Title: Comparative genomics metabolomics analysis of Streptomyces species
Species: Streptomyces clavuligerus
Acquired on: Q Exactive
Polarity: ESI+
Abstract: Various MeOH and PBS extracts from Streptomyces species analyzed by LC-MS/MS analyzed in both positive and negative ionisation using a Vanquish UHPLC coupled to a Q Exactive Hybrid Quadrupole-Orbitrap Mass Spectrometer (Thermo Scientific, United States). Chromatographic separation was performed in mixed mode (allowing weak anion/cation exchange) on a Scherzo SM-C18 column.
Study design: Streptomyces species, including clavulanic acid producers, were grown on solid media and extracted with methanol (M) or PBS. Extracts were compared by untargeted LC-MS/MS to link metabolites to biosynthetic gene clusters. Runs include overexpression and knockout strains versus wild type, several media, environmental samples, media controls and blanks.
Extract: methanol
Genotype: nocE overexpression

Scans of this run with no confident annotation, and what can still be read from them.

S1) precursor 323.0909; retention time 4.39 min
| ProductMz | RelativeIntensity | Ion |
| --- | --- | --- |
| 70.0659 | 114 | C4H8N+ |
| 72.0814 | 50 | C4H10N+ |
| 74.0607 | 74 | C3H8NO+ |
| 84.0449 | 74 | C4H6NO+ |
| 84.0813 | 80 | C5H10N+ |
| 86.0969 | 81 | C5H12N+ |
| 88.0398 | 35 |  |
| 98.0605 | 999 | C5H8NO+ |
| 100.0397 | 47 | C4H6NO2+ |
| 112.0396 | 32 |  |
| 116.0707 | 26 |  |
| 120.0810 | 52 | C8H10N+ |
| 129.1025 | 32 |  |
| 148.0427 | 80 | C5H10NO2S+ |
| 149.0270 | 35 |  |
| 162.0583 | 149 | C6H12NO2S+ |
| 175.1190 | 42 |  |
| 190.0533 | 804 | C7H12NO3S+ |
| 195.0763 | 48 | C9H11N2O3+ |
| 217.0821 | 43 | C8H13N2O5+ |
| 241.0817 | 28 |  |
| 259.0929 | 100 | C10H15N2O6+ (loss of CH4OS) |
Result: Likely formula C11H18N2O7S ([M+H]+, ion C11H19N2O7S+). Estimated probability 0.88.
Chance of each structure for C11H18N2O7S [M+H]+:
CC(=O)NC(CCS(C)=O)C(=O)NC(CC(=O)O)C(=O)O (in silico), p=0.16
none of these, p=0.84

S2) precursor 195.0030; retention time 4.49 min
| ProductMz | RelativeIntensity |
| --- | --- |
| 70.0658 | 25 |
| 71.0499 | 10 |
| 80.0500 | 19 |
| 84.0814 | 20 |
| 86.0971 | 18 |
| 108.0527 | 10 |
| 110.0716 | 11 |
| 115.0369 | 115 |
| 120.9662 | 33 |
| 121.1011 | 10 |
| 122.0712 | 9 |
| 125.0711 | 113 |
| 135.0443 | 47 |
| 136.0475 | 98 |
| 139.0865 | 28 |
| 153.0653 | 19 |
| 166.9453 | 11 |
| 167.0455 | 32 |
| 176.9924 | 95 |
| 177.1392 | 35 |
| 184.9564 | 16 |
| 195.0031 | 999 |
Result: Precursor loses H2O to 176.9924, HPO3 to 115.0369.

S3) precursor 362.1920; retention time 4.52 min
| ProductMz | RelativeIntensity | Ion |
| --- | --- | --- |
| 70.0658 | 238 | C4H8N+ |
| 72.0815 | 233 | C4H10N+ |
| 74.0608 | 999 | C3H8NO+ |
| 76.0221 | 130 |  |
| 86.0969 | 189 | C5H12N+ |
| 98.0606 | 339 | C5H8NO+ |
| 102.0556 | 124 | C4H8NO2+ |
| 118.0866 | 169 | C5H12NO2+ |
| 120.0656 | 209 | C4H10NO3+ |
| 126.0553 | 119 | C6H8NO2+ |
| 144.0656 | 329 | C6H10NO3+ |
| 158.0634 | 243 |  |
| 185.0918 | 491 | C8H13N2O3+ |
| 203.1028 | 251 | C8H15N2O4+ |
| 221.0948 | 161 |  |
| 221.1129 | 149 | C8H17N2O5+ |
| 227.1027 | 148 | C10H15N2O4+ |
| 242.0340 | 198 |  |
| 247.0736 | 194 |  |
| 286.1401 | 278 | C12H20N3O5+ (loss of C3H8O2) |
| 310.1403 | 126 | C14H20N3O5+ (loss of CH8O2) |
| 328.1508 | 620 | C14H22N3O6+ (loss of CH6O) |
Result: Likely formula C15H27N3O7 ([M+H]+, ion C15H28N3O7+). Estimated probability 0.78.

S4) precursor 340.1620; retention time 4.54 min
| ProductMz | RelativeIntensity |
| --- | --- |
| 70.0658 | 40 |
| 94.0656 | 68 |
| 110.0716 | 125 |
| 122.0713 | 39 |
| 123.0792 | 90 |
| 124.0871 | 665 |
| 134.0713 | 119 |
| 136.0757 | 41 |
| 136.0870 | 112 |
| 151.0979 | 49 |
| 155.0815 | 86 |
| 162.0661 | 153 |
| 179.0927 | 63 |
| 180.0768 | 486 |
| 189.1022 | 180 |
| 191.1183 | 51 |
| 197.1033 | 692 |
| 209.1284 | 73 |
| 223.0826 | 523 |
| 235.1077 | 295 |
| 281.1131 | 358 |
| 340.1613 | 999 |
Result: Candidate ion formulas, none certain: C14H22N5O5+, score 0.30. Low-mass fragments fit 155.0815 C7H11N2O2+, 151.0979 C7H11N4+, 136.0870 C7H10N3+, 136.0757 C8H10NO+, 134.0713 C7H8N3+, 124.0871 C6H10N3+, 122.0713 C6H8N3+, 110.0716 C5H8N3+, 94.0656 C6H8N+, 70.0658 C4H8N+.

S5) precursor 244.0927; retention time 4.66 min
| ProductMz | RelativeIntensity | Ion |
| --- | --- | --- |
| 70.0658 | 92 | C4H8N+ |
| 72.0451 | 294 | C3H6NO+ |
| 72.0815 | 110 | C4H10N+ |
| 84.0450 | 40 | C4H6NO+ |
| 84.0814 | 157 | C5H10N+ |
| 85.0403 | 34 |  |
| 86.0606 | 17 |  |
| 86.0970 | 69 | C5H12N+ |
| 95.0609 | 23 |  |
| 113.0714 | 27 |  |
| 114.0553 | 999 | C5H8NO2+ |
| 116.0707 | 14 |  |
| 129.1024 | 65 | C6H13N2O+ |
| 130.0864 | 16 |  |
| 131.0453 | 29 |  |
| 141.0658 | 35 |  |
| 147.1127 | 18 |  |
| 154.0976 | 24 |  |
| 171.0764 | 15 |  |
| 185.0557 | 21 |  |
| 198.0760 | 12 |  |
| 202.0823 | 11 |  |
Result: Likely formula C9H13N3O5 ([M+H]+, ion C9H14N3O5+). Estimated probability 0.84.

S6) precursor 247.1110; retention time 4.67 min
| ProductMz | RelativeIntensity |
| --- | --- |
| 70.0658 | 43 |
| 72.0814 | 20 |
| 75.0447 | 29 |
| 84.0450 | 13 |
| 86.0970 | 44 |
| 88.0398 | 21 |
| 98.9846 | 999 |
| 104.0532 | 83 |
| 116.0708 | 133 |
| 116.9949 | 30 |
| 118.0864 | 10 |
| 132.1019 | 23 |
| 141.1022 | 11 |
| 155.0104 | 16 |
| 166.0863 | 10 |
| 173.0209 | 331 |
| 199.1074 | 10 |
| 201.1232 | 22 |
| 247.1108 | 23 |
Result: The ion is C10H19N2O3S+. A better scan would help confirm this. Much of the strong signal is not assigned to this ion.

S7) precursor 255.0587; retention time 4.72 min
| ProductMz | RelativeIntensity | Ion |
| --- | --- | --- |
| 70.0658 | 181 | C4H8N+ |
| 72.0815 | 162 | C4H10N+ |
| 84.0450 | 74 | C4H6NO+ |
| 84.0813 | 99 | C5H10N+ |
| 98.0219 | 83 | C2H5NNaO2+ |
| 105.9785 | 115 |  |
| 110.0717 | 237 |  |
| 116.0715 | 90 | C5H10NO2+ |
| 120.0810 | 254 |  |
| 136.0760 | 73 |  |
| 137.0710 | 108 | C7H9N2O+ |
| 151.0865 | 80 |  |
| 156.0767 | 226 |  |
| 174.0221 | 264 |  |
| 175.1191 | 97 |  |
| 180.0268 | 547 | C6H7NNaO4+ (loss of C2H5NO2) |
| 209.0929 | 81 |  |
| 210.0795 | 433 |  |
| 211.1075 | 224 |  |
| 213.0479 | 108 | C6H10N2NaO5+ (loss of C2H2O) |
| 213.9224 | 62 |  |
| 255.0600 | 999 | precursor |
Result: Tentative composition C8H12N2NaO6+. Class: Carboxylic acids and derivatives. Estimated probability 0.61.

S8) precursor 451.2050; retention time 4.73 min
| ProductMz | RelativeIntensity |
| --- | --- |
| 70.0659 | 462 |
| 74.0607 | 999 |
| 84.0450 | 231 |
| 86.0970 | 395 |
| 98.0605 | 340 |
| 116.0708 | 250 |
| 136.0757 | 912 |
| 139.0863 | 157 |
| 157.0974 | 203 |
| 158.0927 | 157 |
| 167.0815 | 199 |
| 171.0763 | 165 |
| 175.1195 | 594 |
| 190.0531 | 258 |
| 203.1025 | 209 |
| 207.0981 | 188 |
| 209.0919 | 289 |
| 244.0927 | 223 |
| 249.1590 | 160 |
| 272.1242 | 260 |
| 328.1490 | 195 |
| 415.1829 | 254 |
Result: Low-mass fragments fit 171.0763 C7H11N2O3+, 167.0815 C8H11N2O2+, 158.0927 C6H12N3O2+, 157.0974 C7H13N2O2+, 136.0757 C8H10NO+, 116.0708 C5H10NO2+, 98.0605 C5H8NO+, 86.0970 C5H12N+, 84.0450 C4H6NO+, 74.0607 C3H8NO+, 70.0659 C4H8N+.

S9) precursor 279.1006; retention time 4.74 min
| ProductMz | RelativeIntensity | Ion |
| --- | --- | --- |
| 70.0658 | 273 | C4H8N+ |
| 72.0815 | 620 | C4H10N+ |
| 84.0450 | 865 | C4H6NO+ |
| 84.0814 | 290 | C5H10N+ |
| 85.0482 | 373 |  |
| 86.0970 | 171 | C5H12N+ |
| 99.0446 | 307 | C5H7O2+ |
| 104.0533 | 744 | C4H10NS+ |
| 105.0571 | 443 | C7H7N+• |
| 117.0549 | 326 | C5H9O3+ |
| 118.0865 | 421 | C5H12NO2+ |
| 120.0810 | 167 | C8H10N+ |
| 130.0500 | 258 | C5H8NO3+ |
| 130.0864 | 761 | C6H12NO2+ |
| 133.0320 | 583 | C5H9O2S+ |
| 134.0355 | 538 | C8H6O2+• |
| 150.0583 | 826 | C5H12NO2S+ |
| 151.0621 | 675 |  |
| 216.1231 | 260 | C10H18NO4+ (loss of HNOS) |
| 219.0570 | 489 |  |
| 220.0603 | 999 |  |
| 234.1337 | 906 |  |
Result: Tentative composition C10H19N2O5S+. The call may need more than this one scan. Estimated probability 0.74.
Chance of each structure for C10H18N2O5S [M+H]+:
Met-Glu, CSCCC(N)C(=O)NC(CCC(=O)O)C(=O)O, p=0.32
none of these, p=0.68

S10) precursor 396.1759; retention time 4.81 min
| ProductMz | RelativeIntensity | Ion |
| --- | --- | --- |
| 70.0659 | 326 | C4H8N+ |
| 84.0449 | 146 | C4H6NO+ |
| 84.0813 | 100 | C5H10N+ |
| 87.0557 | 153 | C3H7N2O+ |
| 98.0606 | 130 | C5H8NO+ |
| 102.0551 | 231 | C4H8NO2+ |
| 110.0717 | 392 | C5H8N3+ |
| 126.0552 | 615 | C6H8NO2+ |
| 136.0757 | 611 | C8H10NO+ |
| 144.0657 | 160 | C6H10NO3+ |
| 154.0500 | 409 | C7H8NO3+ |
| 156.0768 | 160 | C6H10N3O2+ |
| 165.0546 | 257 | C9H9O3+ |
| 171.0760 | 280 | C7H11N2O3+ |
| 182.0811 | 339 | C9H12NO3+ |
| 189.0868 | 999 | C7H13N2O4+ |
| 195.0033 | 165 |  |
| 210.0795 | 128 | C13H10N2O+• |
| 211.0833 | 107 |  |
| 217.0820 | 807 | C8H13N2O5+ |
| 226.0688 | 120 |  |
| 244.0791 | 198 |  |
Result: Tentative composition C18H26N3O7+. Estimated probability 0.83.

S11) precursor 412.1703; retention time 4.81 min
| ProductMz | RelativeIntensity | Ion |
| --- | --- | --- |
| 70.0659 | 79 | C4H8N+ |
| 74.0606 | 61 | C3H8NO+ |
| 83.0611 | 26 |  |
| 84.0451 | 82 | C4H6NO+ |
| 84.0814 | 37 |  |
| 91.0549 | 71 | C7H7+ |
| 102.0552 | 59 | C4H8NO2+ |
| 110.0717 | 55 | C5H8N3+ |
| 115.0869 | 30 |  |
| 116.0713 | 24 |  |
| 119.0494 | 66 | C8H7O+ |
| 120.0656 | 88 | C4H10NO3+ |
| 130.0498 | 28 |  |
| 136.0758 | 999 | C8H10NO+ |
| 140.0706 | 41 | C7H10NO2+ |
| 202.0867 | 55 | C12H12NO2+ |
| 213.0872 | 48 | C9H13N2O4+ |
| 231.0975 | 62 | C9H15N2O5+ |
| 231.1179 | 26 |  |
| 265.1182 | 314 | C13H17N2O4+ |
| 293.1126 | 203 |  |
| 394.1655 | 47 |  |
Result: [M+H]+ of C18H25N3O8; a weak lead is Tyr-Glu-Thr, CC(O)C(NC(=O)C(CCC(=O)O)NC(=O)C(N)Cc1ccc(O)cc1)C(=O)O or something close to it. Estimated probability 0.52.
Chance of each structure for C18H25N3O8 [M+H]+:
Tyr-Glu-Thr, CC(O)C(NC(=O)C(CCC(=O)O)NC(=O)C(N)Cc1ccc(O)cc1)C(=O)O, p=0.33
none of these, p=0.67

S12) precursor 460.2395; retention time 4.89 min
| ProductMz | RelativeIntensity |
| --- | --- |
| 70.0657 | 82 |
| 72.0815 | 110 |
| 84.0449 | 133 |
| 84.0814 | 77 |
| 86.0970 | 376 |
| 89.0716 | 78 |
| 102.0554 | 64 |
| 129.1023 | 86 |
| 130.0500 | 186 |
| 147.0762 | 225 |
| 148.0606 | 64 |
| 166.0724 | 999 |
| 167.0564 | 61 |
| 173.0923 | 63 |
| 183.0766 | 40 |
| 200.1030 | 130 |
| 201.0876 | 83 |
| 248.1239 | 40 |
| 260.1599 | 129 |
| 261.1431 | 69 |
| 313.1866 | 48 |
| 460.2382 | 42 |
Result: Low-mass fragments fit 173.0923 C7H13N2O3+, 167.0564 C6H7N4O2+, 166.0724 C6H8N5O+, 147.0762 C5H11N2O3+, 130.0500 C5H8NO3+, 129.1023 C6H13N2O+, 102.0554 C4H8NO2+, 89.0716 C3H9N2O+, 86.0970 C5H12N+, 84.0814 C5H10N+, 84.0449 C4H6NO+, 72.0815 C4H10N+, 70.0657 C4H8N+.

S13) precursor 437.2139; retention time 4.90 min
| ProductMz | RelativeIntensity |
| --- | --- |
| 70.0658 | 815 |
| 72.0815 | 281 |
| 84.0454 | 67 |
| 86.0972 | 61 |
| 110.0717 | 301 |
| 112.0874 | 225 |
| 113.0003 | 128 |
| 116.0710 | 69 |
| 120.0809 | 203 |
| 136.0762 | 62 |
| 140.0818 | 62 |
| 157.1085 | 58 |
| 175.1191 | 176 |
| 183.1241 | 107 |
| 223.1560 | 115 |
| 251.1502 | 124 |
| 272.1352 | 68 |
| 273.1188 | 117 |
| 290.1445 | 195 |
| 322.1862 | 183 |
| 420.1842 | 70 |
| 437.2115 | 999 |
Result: Low-mass fragments fit 157.1085 C6H13N4O+, 140.0818 C6H10N3O+, 136.0762 C8H10NO+, 120.0809 C8H10N+, 116.0710 C5H10NO2+, 112.0874 C5H10N3+, 110.0717 C5H8N3+, 72.0815 C4H10N+, 70.0658 C4H8N+.

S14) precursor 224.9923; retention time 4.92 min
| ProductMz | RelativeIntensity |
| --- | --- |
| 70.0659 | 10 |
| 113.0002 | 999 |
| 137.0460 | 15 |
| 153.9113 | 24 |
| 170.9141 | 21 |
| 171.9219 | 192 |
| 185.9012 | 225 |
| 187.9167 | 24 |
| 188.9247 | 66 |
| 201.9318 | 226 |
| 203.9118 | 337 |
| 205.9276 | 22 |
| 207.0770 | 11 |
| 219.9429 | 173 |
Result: Likely inorganic or metal-containing ion. Estimated probability 0.80.

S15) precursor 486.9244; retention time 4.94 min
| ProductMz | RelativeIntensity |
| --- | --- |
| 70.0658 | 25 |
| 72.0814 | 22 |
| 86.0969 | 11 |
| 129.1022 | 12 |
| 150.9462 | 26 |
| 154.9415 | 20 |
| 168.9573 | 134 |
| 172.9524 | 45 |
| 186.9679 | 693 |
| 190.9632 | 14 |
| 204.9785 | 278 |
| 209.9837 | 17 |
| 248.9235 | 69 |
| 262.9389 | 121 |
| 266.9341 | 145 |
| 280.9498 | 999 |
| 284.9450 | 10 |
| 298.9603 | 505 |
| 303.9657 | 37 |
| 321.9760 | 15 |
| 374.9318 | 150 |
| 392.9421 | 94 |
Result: Likely inorganic or metal-containing ion. Estimated probability 0.80.
